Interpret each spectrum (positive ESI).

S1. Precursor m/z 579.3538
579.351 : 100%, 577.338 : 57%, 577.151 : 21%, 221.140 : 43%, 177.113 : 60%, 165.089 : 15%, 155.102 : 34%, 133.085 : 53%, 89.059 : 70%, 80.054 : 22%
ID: Best ion formula, uncertain: C32H51O9+. This scan alone may not settle the call. It comes off at 227 s.

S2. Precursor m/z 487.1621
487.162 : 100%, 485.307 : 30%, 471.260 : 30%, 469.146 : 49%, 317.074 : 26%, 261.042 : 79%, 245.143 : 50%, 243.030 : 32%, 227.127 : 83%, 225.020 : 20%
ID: No confident formula. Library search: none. It comes off at 251 s.

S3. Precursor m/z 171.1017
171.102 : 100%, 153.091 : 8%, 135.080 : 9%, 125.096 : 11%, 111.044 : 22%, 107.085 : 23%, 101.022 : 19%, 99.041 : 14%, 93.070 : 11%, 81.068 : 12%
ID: Ion C9H15O3+, likely [M+H]+ of C9H14O3; structure open. This scan alone may not settle the call. Confidence 0.78. It comes off at 232 s.
Peaks:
m/z 93.070 C7H9+
m/z 101.022 C4H5O3+
m/z 107.085 C8H11+
m/z 111.044 C6H7O2+
m/z 125.096 C8H13O+
m/z 135.080 C9H11O+
m/z 153.091 C9H13O2+
m/z 171.102 C9H15O3+ precursor

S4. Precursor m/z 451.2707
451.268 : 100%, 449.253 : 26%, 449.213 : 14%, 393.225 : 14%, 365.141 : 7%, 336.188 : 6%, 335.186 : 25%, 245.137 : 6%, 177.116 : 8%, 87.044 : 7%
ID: Best ion formula, uncertain: C25H39O7+. This scan alone may not settle the call. It comes off at 233 s.

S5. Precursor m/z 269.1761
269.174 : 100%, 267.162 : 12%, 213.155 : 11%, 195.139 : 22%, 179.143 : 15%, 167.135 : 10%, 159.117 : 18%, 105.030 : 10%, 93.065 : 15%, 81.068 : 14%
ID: Best ion formula, uncertain: C15H25O4+. This spectrum alone may not be enough to confirm it. It comes off at 229 s.

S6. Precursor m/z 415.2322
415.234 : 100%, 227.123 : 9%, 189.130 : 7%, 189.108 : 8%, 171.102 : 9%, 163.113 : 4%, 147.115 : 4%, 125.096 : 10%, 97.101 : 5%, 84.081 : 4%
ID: By mass alone: 171.102 C9H15O3+, 97.101 C7H13+, 84.081 C5H10N+. Often a marker: 84.081 (lysine or pipecolate immonium); isomers are possible. No confident formula. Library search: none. It comes off at 248 s.

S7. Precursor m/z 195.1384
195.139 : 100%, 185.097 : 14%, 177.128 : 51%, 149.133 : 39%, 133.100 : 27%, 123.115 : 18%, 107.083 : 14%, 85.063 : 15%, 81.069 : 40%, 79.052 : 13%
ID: The ion is C12H19O2+. It comes off at 241 s.

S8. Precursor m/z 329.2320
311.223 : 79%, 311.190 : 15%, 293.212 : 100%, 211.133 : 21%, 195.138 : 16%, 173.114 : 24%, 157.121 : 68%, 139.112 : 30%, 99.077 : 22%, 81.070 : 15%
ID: The ion is C18H33O5+. This ion alone may not settle the call. It comes off at 255 s.

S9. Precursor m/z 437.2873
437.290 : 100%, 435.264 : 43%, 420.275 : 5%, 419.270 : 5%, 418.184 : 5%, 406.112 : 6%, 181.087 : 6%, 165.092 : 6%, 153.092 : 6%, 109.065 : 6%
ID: Best ion formula, uncertain: C25H41O6+. This scan alone may not settle the call. It comes off at 229 s.

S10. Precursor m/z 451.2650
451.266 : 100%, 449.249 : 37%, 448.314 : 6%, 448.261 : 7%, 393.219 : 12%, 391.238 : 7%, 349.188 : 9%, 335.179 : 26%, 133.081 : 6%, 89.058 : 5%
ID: Best ion formula, uncertain: C23H40NaO7+. This scan alone may not settle the call. It comes off at 232 s.

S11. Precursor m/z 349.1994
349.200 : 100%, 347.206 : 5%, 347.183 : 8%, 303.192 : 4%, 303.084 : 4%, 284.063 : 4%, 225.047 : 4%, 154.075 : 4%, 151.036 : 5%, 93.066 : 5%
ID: Best ion formula, uncertain: C20H29O5+. This scan alone may not settle the call. It comes off at 233 s.

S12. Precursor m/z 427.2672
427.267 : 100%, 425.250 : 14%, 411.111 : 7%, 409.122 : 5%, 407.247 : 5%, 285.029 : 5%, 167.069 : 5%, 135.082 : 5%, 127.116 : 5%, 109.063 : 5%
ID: No confident formula. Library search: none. It comes off at 231 s.

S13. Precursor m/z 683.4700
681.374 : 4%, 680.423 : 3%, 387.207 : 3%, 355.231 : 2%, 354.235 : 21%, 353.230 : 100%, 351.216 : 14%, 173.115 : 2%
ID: Best ion formula, uncertain: C36H68NaO10+. Confidence 0.52. It comes off at 241 s.
Peaks:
m/z 351.216 C20H31O5+
m/z 353.230 C18H34NaO5+

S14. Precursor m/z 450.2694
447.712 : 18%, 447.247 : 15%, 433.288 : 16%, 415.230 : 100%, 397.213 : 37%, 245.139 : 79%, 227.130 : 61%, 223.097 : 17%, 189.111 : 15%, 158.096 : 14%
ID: The ion is C21H40NO9+. This scan alone may not settle the call. It comes off at 249 s.

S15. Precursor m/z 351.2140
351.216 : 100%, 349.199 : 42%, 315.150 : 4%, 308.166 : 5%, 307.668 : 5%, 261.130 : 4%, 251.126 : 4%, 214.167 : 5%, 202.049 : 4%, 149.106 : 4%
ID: Best ion formula, uncertain: C18H32NaO5+. This scan alone may not settle the call. It comes off at 254 s.

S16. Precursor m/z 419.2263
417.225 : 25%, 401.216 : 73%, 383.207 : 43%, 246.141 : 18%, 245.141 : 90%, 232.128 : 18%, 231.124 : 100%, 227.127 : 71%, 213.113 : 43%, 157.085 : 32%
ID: Best ion formula, uncertain: C20H35O9+. This ion alone may not settle the call. Confidence 0.61. It comes off at 235 s.
Peaks:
m/z 213.113 C11H17O4+
m/z 227.127 C12H19O4+
m/z 231.124 C11H19O5+
m/z 383.207 C20H31O7+
m/z 401.216 C20H33O8+

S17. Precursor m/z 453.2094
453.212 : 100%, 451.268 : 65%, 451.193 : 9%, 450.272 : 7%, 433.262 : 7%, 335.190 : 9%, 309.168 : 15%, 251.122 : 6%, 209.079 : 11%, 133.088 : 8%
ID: Best ion formula, uncertain: C21H34NaO9+. This ion alone may not settle the call. It comes off at 234 s.

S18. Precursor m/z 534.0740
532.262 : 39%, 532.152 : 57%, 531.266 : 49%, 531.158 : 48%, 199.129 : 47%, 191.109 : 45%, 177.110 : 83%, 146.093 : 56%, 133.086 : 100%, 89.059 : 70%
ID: By mass alone: 89.059 C4H9O2+. Often a marker: 89.059 (polyethylene glycol unit); isomers are possible. No confident formula. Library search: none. It comes off at 236 s.

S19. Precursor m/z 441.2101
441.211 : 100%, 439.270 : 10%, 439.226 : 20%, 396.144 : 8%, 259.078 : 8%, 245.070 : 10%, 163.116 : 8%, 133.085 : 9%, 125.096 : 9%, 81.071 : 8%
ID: The ion is C20H34NaO9+. This ion alone may not settle the call. It comes off at 238 s.

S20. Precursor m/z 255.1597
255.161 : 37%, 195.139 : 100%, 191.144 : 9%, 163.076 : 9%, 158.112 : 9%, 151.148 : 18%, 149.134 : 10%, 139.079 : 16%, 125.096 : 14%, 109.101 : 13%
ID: Best ion formula, uncertain: C14H23O4+. Confidence 0.53. It comes off at 257 s.
Peaks:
m/z 109.101 C8H13+
m/z 125.096 C8H13O+
m/z 151.148 C11H19+
m/z 195.139 C12H19O2+
m/z 255.161 C14H23O4+ precursor

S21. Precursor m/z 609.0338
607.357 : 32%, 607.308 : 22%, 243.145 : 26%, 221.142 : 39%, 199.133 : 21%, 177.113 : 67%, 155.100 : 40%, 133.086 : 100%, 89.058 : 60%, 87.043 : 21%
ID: By mass alone: 87.043 C4H7O2+. No confident formula. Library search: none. It comes off at 228 s.

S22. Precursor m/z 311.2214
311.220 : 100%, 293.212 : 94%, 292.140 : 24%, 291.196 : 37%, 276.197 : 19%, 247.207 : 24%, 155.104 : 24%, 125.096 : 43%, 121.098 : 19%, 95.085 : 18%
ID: Mass differences fit H2O to 293.212. Ranked ion formulas (unconfirmed): C18H31O4+, score 0.80. Assuming C18H31O4+: fragment formulas: 293.212 C18H29O3+, 247.207 C17H27O+, 125.096 C8H13O+. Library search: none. It comes off at 255 s.

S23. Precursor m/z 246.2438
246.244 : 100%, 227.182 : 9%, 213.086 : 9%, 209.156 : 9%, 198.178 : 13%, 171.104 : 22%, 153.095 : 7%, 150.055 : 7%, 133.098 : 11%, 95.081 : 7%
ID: Best ion formula, uncertain: C14H32NO2+. This scan alone may not settle the call. It comes off at 235 s.

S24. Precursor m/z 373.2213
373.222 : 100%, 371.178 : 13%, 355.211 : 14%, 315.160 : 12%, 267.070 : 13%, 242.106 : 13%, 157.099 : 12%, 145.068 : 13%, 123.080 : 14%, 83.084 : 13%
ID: Best ion formula, uncertain: C19H33O7+. This scan alone may not settle the call. It comes off at 227 s.

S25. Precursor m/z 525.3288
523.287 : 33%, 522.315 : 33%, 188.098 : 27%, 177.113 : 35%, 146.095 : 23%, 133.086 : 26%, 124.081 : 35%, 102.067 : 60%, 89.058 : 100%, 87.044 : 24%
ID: By mass alone: 133.086 C6H13O3+, 87.044 C4H7O2+. Often a marker: 133.086 (polyethylene glycol unit); isomers are possible. No confident formula. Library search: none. It comes off at 244 s.

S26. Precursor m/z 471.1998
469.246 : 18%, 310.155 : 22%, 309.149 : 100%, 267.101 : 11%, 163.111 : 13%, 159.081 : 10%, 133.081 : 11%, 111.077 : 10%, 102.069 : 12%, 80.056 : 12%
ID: The ion is C26H31O8+. This scan alone may not settle the call. Confidence 0.93. It comes off at 227 s.
Peaks:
m/z 159.081 C11H11O+
m/z 163.111 C11H15O+
m/z 267.101 C17H15O3+
m/z 309.149 C20H21O3+
m/z 310.155 C20H22O3+•

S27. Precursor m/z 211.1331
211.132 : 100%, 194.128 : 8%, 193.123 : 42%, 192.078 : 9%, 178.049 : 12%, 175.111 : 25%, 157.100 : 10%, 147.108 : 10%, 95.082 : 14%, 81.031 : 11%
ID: The ion is C12H19O3+. It comes off at 253 s.

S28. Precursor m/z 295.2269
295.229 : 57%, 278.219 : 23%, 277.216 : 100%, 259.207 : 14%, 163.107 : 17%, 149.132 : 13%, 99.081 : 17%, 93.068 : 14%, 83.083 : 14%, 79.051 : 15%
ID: Mass differences fit H2O to 277.216. Ranked ion formulas (unconfirmed): C18H31O3+, score 0.68. Top candidate: [M+H]+ of C18H30O3. Assuming C18H31O3+: fragment formulas: 277.216 C18H29O2+, 149.132 C11H17+, 99.081 C6H11O+. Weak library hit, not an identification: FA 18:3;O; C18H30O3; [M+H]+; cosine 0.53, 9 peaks. It comes off at 242 s.

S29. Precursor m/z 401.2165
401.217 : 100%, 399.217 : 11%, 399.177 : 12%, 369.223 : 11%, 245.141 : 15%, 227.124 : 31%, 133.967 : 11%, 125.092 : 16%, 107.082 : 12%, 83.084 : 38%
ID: Best ion formula, uncertain: C20H33O8+. This scan alone may not settle the call. It comes off at 234 s.

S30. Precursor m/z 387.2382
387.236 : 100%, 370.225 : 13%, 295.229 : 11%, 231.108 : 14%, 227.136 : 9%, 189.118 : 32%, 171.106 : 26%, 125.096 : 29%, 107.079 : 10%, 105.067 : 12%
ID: Best ion formula, uncertain: C20H35O7+. This scan alone may not settle the call. It comes off at 239 s.

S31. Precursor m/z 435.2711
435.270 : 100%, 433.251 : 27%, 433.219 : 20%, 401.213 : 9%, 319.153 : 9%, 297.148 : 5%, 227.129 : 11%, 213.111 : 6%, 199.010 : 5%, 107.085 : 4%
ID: Best ion formula, uncertain: C23H40NaO6+. This scan alone may not settle the call. It comes off at 236 s.

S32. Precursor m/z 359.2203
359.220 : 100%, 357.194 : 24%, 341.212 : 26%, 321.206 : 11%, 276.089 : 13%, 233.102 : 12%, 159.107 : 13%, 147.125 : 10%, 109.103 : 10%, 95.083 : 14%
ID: Best ion formula, uncertain: C20H32NaO4+. This scan alone may not settle the call. It comes off at 246 s.

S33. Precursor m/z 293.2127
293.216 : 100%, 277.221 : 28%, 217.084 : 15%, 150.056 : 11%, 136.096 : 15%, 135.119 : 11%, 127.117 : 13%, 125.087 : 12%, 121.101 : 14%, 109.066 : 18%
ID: By mass alone: 121.101 C9H13+. No confident formula. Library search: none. It comes off at 255 s.

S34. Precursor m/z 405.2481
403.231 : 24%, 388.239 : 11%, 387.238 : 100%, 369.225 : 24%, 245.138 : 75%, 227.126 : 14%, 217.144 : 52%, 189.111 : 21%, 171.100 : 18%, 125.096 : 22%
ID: Best ion formula, uncertain: C20H37O8+. This scan alone may not settle the call. Confidence 0.79. It comes off at 239 s.
Peaks:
m/z 125.096 C8H13O+
m/z 189.111 C9H17O4+
m/z 217.144 C11H21O4+
m/z 245.138 C12H21O5+
m/z 387.238 C20H35O7+
